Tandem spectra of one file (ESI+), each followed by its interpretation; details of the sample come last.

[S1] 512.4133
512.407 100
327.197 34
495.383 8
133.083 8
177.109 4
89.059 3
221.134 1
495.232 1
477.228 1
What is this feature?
Mass differences fit NH3 to 495.383. By mass alone: 89.059 C4H9O2+. It comes off at 0.4 min.

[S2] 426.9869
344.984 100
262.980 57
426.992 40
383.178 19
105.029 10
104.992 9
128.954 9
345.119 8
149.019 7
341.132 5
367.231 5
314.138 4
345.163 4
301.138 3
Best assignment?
Likely inorganic or metal-containing ion. (p = 0.80). It comes off at 0.4 min.

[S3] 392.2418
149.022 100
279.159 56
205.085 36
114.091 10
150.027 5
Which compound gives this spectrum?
Ion formula C20H35NNaO5+; adduct and structure open. This ion alone may not settle the call. (p = 0.95). It comes off at 0.5 min.
Peak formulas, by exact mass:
  279.159: C16H23O4+ (loss of C4H12NNaO)
  205.085: C12H13O3+ (loss of C8H22NNaO2)
  114.091: C6H12NO+

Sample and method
Method: QTOF positive mode
Material: lipid standards
Run type: standard
Dataset: Metabolomics Workbench ST000684 - GNPS - Effect of fatty acids on macrophage (wild type versus knockout) lipid levels
MassIVE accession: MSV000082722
